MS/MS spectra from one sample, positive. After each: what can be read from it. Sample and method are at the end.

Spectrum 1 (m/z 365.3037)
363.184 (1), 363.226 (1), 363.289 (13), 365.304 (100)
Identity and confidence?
Best ion formula, uncertain: C21H42NaO3+. tR 7.5 min.

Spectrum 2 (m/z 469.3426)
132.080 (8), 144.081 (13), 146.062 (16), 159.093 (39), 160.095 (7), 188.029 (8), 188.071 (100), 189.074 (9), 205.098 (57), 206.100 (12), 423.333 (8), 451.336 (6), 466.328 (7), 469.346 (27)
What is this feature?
Tentatively the lipid FA 18:1 amide of tryptophan (C29H44N2O3, [M+H]+). A better scan would help confirm this. (p = 0.64). tR 7.4 min.
Peaks: 132.080 C9H10N+; 144.081 C10H10N+; 188.071 C11H10NO2+; 205.098 C11H13N2O2+; 469.346 C29H45N2O3+ precursor

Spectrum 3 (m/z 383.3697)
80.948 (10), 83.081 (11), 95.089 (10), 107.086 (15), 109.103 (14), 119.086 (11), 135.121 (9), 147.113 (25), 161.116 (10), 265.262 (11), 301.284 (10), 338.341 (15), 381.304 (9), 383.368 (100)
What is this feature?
Best ion formula, uncertain: C28H47+. A better scan would help confirm this. tR 7.9 min.

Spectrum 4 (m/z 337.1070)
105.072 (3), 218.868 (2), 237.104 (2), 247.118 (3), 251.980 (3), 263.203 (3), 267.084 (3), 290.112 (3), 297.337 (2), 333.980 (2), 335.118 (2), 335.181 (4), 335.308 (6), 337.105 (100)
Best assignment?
Best ion formula, uncertain: C18H18NaO5+. Another ion of the same compound would help confirm this. tR 7.7 min.

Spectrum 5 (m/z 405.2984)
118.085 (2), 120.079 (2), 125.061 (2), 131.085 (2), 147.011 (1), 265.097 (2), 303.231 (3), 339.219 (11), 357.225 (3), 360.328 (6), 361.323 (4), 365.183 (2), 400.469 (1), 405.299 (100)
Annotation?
Small ions: 131.085 C10H11+. tR 7.6 min.

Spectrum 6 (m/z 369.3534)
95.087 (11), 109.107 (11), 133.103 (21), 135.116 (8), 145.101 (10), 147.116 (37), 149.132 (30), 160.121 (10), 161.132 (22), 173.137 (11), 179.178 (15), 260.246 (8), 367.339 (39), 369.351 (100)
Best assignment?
Composition C27H45+; not identified further. tR 7.8 min.

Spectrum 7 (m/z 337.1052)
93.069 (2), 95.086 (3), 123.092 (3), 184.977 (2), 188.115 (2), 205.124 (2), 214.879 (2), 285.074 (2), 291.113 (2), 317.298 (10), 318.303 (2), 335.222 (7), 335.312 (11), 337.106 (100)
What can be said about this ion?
Best ion formula, uncertain: C18H18NaO5+. A better scan would help confirm this. tR 8.0 min.

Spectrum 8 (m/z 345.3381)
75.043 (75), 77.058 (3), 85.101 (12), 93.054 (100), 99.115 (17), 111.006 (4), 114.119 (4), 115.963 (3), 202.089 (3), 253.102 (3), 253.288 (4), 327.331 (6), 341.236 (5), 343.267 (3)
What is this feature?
Tentatively the lipid MG O-18:0 (C21H44O3, [M+H]+). A better scan would help confirm this. (p = 0.63). tR 8.0 min.
Peaks: 75.043 C3H7O2+; 85.101 C6H13+; 93.054 C3H9O3+

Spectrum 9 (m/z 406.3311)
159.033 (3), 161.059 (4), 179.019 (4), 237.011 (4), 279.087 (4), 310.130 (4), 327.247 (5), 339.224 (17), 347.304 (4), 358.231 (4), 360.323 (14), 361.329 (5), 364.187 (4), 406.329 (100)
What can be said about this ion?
Best ion formula, uncertain: C25H44NO3+. A better scan would help confirm this. tR 7.6 min.

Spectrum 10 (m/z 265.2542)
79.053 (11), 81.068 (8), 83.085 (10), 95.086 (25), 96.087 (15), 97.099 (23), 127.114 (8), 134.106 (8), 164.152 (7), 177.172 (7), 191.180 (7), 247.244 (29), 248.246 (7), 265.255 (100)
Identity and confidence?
Mass differences fit H2O to 247.244. Small ions: 95.086 C7H11+, 83.085 C6H11+. tR 7.6 min.

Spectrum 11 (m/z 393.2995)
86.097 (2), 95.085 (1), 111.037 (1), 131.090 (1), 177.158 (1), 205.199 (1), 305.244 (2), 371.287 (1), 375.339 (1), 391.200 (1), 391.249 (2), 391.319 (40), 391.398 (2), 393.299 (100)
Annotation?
Best ion formula, uncertain: C22H42NaO4+. Another ion of the same compound would help confirm this. tR 7.7 min.

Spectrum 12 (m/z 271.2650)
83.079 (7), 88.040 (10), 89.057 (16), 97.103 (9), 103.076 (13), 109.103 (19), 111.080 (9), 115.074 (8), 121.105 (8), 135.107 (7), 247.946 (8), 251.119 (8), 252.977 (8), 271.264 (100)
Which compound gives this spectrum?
Composition C17H35O2+; not identified further. A better scan would help confirm this. tR 7.8 min.

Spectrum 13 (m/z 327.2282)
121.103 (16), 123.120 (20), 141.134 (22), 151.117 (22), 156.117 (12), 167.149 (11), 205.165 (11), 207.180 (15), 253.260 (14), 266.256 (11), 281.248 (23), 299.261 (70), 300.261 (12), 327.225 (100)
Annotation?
No annotation. tR 7.6 min.

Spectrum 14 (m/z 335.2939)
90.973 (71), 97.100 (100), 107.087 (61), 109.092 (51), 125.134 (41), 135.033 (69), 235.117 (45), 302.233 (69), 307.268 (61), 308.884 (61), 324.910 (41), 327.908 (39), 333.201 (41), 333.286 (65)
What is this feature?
Best ion formula, uncertain: C22H39O2+. A better scan would help confirm this. Much of the strong signal is not assigned to this ion. tR 7.9 min.

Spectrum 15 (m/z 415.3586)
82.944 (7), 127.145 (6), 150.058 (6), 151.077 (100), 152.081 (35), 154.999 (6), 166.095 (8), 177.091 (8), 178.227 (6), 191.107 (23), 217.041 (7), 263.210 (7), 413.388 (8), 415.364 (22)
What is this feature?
Best ion formula, uncertain: C28H47O2+. Much of the strong signal is not assigned to this ion. tR 7.7 min.

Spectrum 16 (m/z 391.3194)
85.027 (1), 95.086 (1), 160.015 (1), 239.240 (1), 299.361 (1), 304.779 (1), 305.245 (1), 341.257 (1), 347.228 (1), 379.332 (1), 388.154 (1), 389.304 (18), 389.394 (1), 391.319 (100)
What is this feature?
Ranked ion formulas (unconfirmed): C25H43O3+, score 0.24. Small ions: 95.086 C7H11+. tR 7.7 min.

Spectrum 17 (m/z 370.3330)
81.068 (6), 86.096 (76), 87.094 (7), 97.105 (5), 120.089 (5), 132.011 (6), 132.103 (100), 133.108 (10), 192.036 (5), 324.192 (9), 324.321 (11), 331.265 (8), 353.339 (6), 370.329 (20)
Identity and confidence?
Composition C22H44NO3+; not identified further. A better scan would help confirm this. (p = 0.96). tR 7.4 min.
Peaks: 86.096 C5H12N+; 132.103 C6H14NO2+; 370.329 C22H44NO3+ precursor

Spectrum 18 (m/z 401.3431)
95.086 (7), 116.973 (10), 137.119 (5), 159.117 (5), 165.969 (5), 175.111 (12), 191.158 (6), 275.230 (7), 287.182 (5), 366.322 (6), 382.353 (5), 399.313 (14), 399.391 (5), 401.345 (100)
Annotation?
Small ions: 159.117 C12H15+, 95.086 C7H11+. tR 8.0 min.

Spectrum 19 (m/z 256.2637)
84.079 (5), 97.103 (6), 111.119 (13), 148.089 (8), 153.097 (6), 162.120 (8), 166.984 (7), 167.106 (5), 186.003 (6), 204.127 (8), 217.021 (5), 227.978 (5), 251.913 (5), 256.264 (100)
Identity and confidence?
Composition C16H34NO+; not identified further. A better scan would help confirm this. tR 7.7 min.

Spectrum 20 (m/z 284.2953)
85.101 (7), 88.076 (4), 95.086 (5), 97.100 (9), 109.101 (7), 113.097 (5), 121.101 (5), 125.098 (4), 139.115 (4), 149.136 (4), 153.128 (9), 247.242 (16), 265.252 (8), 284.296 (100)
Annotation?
Best ion formula, uncertain: C18H38NO+. tR 7.6 min.

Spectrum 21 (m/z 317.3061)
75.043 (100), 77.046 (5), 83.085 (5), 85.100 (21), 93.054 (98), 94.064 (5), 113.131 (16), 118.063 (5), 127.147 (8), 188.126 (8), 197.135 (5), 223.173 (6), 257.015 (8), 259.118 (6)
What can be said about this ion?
Tentatively the lipid MG O-16:0 (C19H40O3, [M+H]+). A better scan would help confirm this. (p = 0.51). tR 7.4 min.
Peaks: 75.043 C3H7O2+; 83.085 C6H11+; 85.100 C6H13+; 93.054 C3H9O3+

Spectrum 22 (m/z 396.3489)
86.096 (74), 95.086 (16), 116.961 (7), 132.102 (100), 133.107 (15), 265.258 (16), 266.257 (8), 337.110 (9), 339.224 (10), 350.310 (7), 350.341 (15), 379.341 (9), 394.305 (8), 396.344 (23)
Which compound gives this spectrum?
Likely the lipid FA 18:1 amide of leucine (C24H45NO3, [M+H]+). A better scan would help confirm this. (p = 0.71). tR 7.6 min.
Peaks: 86.096 C5H12N+; 95.086 C7H11+; 132.102 C6H14NO2+; 350.341 C23H44NO+; 396.344 C24H46NO3+ precursor

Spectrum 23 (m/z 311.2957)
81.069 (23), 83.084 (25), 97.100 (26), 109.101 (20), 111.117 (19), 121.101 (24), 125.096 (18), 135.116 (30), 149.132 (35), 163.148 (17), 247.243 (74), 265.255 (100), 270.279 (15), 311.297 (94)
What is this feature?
Composition C20H39O2+; not identified further. (p = 0.99). tR 7.5 min.
Peaks: 81.069 C6H9+; 109.101 C8H13+; 111.117 C8H15+; 121.101 C9H13+; 125.096 C8H13O+; 135.116 C10H15+; 149.132 C11H17+; 163.148 C12H19+; 247.243 C18H31+; 311.297 C20H39O2+ precursor

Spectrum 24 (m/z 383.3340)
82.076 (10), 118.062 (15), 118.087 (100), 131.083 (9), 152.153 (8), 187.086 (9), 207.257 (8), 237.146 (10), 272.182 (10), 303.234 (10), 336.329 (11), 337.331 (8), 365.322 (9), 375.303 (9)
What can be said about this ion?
Best ion formula, uncertain: C23H44NO3+. What was isolated is the M+1 isotope of that ion. (p = 0.71). tR 7.4 min.

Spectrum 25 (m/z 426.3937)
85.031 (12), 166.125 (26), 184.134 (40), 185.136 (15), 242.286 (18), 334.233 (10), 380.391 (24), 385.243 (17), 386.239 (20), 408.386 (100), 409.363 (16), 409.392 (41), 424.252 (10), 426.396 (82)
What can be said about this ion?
Best ion formula, uncertain: C26H52NO3+. (p = 0.80). tR 7.7 min.
Peaks: 184.134 C10H18NO2+; 380.391 C25H50NO+; 408.386 C26H50NO2+; 426.396 C26H52NO3+ precursor

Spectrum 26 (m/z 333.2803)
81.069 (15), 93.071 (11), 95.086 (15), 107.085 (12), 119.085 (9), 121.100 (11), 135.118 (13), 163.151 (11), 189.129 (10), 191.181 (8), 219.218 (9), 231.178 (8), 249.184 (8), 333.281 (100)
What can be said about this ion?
Composition C22H37O2+; not identified further. A better scan would help confirm this. tR 7.5 min.

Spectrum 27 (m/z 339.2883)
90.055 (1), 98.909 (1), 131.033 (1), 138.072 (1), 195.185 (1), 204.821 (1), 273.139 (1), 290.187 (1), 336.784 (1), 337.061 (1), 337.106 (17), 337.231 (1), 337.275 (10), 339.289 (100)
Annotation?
Best ion formula, uncertain: C21H39O3+. A better scan would help confirm this. tR 7.4 min.

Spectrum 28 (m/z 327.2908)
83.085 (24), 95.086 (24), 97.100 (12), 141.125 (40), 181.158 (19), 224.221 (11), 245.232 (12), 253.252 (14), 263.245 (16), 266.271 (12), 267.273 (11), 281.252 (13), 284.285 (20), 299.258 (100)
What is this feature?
Best ion formula, uncertain: C20H39O3+. (p = 0.78). tR 7.6 min.
Possible structures for C20H38O3 [M+H]+ (probability): ethyl 3-oxooctadecanoate, CCCCCCCCCCCCCCCC(=O)CC(=O)OCC: 5%; ethyl 8-(3-octyloxiran-2-yl)octanoate, CCCCCCCCC1OC1CCCCCCCC(=O)OCC: 4%; 2-Oxophytanic acid, CC(C)CCCC(C)CCCC(C)CCCC(C)C(=O)C(=O)O: 4%; none of these: 87%
Peaks: 83.085 C6H11+; 95.086 C7H11+; 181.158 C12H21O+; 253.252 C17H33O+; 299.258 C18H35O3+

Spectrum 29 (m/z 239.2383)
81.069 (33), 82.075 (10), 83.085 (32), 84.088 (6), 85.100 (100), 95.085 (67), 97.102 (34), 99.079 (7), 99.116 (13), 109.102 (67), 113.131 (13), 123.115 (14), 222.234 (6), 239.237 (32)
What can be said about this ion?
C16H31O+; most likely C16H32O2 as [M+H-H2O]+. No structure assigned. A better scan would help confirm this. (p = 0.85). tR 7.5 min.
Possible structures for C16H32O2 [M+H-H2O]+ (probability): Palmitic acid, CCCCCCCCCCCCCCCC(=O)O: 42%; 2,3-dimethyltetradecanoic acid, CCCCCCCCCCCC(C)C(C)C(=O)O: 3%; none of these: 55%
Peaks: 81.069 C6H9+; 83.085 C6H11+; 95.085 C7H11+; 97.102 C7H13+; 99.116 C7H15+; 109.102 C8H13+; 239.237 C16H31O+ precursor

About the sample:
Source: Homo sapiens
Mass spectrometer: impact
Preparation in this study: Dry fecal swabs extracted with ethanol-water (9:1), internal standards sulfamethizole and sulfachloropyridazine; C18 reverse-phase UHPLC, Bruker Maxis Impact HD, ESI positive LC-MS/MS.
Time: day 6
Material: feces
Clinical group: healthy
Extract: ethanol-water (9:1)
Method: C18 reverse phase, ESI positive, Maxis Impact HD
Study: Malawi Legume Study
Keywords: Stool, metabolomics
Accession: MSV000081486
